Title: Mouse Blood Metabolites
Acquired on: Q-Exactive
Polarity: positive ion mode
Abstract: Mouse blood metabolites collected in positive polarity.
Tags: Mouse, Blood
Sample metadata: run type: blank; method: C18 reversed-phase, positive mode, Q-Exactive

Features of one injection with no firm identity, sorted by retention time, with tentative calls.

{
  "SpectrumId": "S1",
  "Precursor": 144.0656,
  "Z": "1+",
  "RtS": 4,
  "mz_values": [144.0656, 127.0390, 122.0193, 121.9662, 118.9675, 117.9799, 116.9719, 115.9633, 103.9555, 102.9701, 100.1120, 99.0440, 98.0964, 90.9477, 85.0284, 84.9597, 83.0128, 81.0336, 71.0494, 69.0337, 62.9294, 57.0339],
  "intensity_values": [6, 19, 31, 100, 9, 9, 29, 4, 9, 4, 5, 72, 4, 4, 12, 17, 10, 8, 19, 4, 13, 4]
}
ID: Ion formula probably C6H10NO3+. Another ion of the same compound would help confirm this. Some main peaks are unassigned, so the spectrum may be mixed.

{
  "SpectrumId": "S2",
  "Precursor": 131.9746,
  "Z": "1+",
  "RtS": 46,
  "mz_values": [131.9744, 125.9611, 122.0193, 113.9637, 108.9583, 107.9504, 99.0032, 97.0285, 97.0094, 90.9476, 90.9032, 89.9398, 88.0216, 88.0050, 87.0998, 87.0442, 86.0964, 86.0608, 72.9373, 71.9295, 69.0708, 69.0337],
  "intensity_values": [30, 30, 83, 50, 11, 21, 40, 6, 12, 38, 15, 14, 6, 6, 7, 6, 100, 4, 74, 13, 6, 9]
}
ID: Probably not a sample metabolite as such: iron adduct ion, FeC2H6NO2+.

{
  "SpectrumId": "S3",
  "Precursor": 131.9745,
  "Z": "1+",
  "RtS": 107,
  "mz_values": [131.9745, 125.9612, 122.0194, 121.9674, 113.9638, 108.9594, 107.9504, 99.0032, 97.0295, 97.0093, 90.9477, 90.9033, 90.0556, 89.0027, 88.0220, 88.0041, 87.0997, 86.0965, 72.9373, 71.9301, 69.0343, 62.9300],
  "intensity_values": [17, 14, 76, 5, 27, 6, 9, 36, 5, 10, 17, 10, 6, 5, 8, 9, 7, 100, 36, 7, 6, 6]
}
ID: Probably not a sample metabolite as such: iron adduct ion, FeC2H6NO2+.

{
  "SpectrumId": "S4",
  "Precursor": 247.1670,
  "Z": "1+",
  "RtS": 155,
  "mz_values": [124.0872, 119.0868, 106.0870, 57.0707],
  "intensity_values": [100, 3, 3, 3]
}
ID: The ion is C12H19N6+. This scan alone may not settle the call.
Peak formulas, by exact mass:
124.0872 = C6H10N3+

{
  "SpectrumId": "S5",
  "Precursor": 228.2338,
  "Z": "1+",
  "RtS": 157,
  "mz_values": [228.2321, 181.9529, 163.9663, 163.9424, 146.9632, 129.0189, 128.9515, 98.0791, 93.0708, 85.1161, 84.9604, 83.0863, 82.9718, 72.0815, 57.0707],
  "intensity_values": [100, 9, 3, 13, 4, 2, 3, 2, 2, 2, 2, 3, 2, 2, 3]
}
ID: Small ions: 83.0863 C6H11+, 72.0815 C4H10N+, 57.0707 C4H9+. Formula: undetermined. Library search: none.

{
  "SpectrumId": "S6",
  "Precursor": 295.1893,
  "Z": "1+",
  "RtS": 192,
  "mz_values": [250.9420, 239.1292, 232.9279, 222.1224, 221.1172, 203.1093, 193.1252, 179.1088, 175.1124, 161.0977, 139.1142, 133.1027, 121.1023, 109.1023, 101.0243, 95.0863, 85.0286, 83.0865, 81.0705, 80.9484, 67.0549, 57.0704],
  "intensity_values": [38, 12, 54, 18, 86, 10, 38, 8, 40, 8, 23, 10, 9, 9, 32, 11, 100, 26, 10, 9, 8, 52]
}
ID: Ion formula probably C17H27O4+. This scan alone may not settle the call.
Peak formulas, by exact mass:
57.0704 = C4H9+
67.0549 = C5H7+
81.0705 = C6H9+
83.0865 = C6H11+
85.0286 = C4H5O2+
95.0863 = C7H11+
101.0243 = C4H5O3+
109.1023 = C8H13+
175.1124 = C12H15O+
221.1172 = C13H17O3+ (loss of C4H10O)
239.1292 = C13H19O4+ (loss of C4H8)

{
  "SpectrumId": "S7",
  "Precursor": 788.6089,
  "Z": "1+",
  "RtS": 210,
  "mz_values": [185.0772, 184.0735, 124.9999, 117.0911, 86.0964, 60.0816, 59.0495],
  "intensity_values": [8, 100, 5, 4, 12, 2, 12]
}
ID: Ion formula probably C44H85NO8P+. What was isolated is the M+2 isotope of that ion.

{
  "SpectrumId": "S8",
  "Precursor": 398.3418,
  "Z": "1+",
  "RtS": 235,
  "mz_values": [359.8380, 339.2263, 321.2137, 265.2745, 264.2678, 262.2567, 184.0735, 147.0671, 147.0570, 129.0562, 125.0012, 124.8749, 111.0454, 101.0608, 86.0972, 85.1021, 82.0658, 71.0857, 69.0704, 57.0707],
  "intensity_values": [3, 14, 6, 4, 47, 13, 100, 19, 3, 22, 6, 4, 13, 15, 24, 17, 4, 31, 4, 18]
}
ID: Small ions: 101.0608 C5H9O2+, 86.0972 C5H12N+, 85.1021 C6H13+, 71.0857 C5H11+, 57.0707 C4H9+. Formula: undetermined. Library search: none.
